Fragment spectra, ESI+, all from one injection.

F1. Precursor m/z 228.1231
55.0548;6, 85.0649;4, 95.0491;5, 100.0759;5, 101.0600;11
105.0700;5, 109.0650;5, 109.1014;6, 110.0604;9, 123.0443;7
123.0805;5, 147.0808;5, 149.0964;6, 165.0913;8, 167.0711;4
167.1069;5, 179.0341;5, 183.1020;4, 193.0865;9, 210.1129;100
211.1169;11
Composition C11H18NO4+; not identified further. This scan alone may not settle the call. (p = 0.95). RT = 107 s.
Annotated peaks: 55.0548: C4H7+; 85.0649: C5H9O+; 95.0491: C6H7O+; 100.0759: C5H10NO+; 101.0600: C5H9O2+; 105.0700: C8H9+; 109.0650: C7H9O+; 109.1014: C8H13+; 110.0604: C6H8NO+; 123.0443: C7H7O2+; 123.0805: C8H11O+; 147.0808: C10H11O+; 149.0964: C10H13O+; 165.0913: C10H13O2+; 167.0711: C9H11O3+; 167.1069: C10H15O2+; 183.1020: C10H15O3+; 193.0865: C11H13O3+; 210.1129: C11H16NO3+

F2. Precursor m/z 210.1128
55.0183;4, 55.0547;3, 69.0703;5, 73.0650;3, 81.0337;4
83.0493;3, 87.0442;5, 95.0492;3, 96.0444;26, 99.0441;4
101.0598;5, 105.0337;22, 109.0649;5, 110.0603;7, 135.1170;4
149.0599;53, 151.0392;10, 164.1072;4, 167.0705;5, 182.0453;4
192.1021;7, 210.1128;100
Composition C11H16NO3+; not identified further. This scan alone may not settle the call. (p = 0.97). RT = 108 s.
Annotated peaks: 55.0183: C3H3O+; 55.0547: C4H7+; 69.0703: C5H9+; 73.0650: C4H9O+; 81.0337: C5H5O+; 83.0493: C5H7O+; 87.0442: C4H7O2+; 95.0492: C6H7O+; 96.0444: C5H6NO+; 99.0441: C5H7O2+; 101.0598: C5H9O2+; 105.0337: C7H5O+; 109.0649: C7H9O+; 110.0603: C6H8NO+; 135.1170: C10H15+; 149.0599: C9H9O2+; 151.0392: C8H7O3+; 164.1072: C10H14NO+; 167.0705: C9H11O3+; 192.1021: C11H14NO2+; 210.1128: precursor

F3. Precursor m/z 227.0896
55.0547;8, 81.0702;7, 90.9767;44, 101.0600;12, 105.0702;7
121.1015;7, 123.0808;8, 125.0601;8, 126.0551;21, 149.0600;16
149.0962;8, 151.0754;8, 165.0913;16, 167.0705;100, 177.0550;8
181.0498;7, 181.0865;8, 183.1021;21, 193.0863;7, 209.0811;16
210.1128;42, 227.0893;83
Composition C9H16NaO5+; not identified further. Another ion of the same compound would help confirm this. RT = 110 s

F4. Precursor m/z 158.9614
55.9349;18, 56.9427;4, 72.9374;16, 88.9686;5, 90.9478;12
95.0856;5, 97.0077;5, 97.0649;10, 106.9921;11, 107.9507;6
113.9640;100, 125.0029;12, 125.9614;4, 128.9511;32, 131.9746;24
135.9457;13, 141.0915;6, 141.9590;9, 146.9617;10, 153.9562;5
Likely inorganic or metal-containing ion. (p = 0.80). RT = 110 s

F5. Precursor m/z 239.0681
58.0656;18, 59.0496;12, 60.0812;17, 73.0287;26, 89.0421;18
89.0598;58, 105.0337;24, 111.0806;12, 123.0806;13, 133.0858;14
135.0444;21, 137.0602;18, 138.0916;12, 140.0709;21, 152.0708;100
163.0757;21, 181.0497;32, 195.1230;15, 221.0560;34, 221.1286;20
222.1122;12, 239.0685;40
Composition C10H16KO4+; not identified further. Another ion of the same compound would help confirm this. RT = 111 s

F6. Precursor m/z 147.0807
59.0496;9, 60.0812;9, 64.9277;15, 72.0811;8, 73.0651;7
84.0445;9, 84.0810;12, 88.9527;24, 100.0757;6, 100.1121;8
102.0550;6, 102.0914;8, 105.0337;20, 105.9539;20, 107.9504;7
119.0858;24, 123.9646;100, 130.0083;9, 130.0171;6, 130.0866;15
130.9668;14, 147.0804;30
Neutral losses: CO to 119.0858, C3H6 to 105.0337. Low-mass fragments fit 119.0858 C9H11+, 100.1121 C6H14N+, 84.0810 C5H10N+, 72.0811 C4H10N+. RT = 112 s

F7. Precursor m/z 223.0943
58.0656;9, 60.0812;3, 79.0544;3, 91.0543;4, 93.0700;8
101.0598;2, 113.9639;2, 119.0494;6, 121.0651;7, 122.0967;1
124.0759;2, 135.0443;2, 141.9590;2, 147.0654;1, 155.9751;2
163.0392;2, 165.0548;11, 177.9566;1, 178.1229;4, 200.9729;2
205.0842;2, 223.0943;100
Ion C10H16NaO4+, likely [M+Na]+ of C10H16O4; structure open. RT = 112 s

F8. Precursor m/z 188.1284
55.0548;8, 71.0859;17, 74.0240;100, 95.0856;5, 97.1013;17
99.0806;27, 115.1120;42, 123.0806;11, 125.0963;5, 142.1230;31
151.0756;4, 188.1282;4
[M+H]+ of C9H17NO3, probably 2-amino-4-oxononanoic acid, CCCCCC(=O)CC(N)C(=O)O. (p = 0.70). RT = 113 s.
Candidates for C9H17NO3 [M+H]+, with the chance of each: 0.70 2-amino-4-oxononanoic acid, CCCCCC(=O)CC(N)C(=O)O; 0.30 none of these
Annotated peaks: 55.0548: C4H7+; 71.0859: C5H11+; 74.0240: C2H4NO2+; 95.0856: C7H11+; 97.1013: C7H13+; 99.0806: C6H11O+; 115.1120: C7H15O+; 123.0806: C8H11O+; 125.0963: C8H13O+; 142.1230: C8H16NO+; 188.1282: precursor

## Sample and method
Organism: Homo sapiens
Mass spectrometer: Q Exactive
Study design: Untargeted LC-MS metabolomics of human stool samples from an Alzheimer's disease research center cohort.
This injection: material: stool
Data set: U19 Stanford ADRC Samples
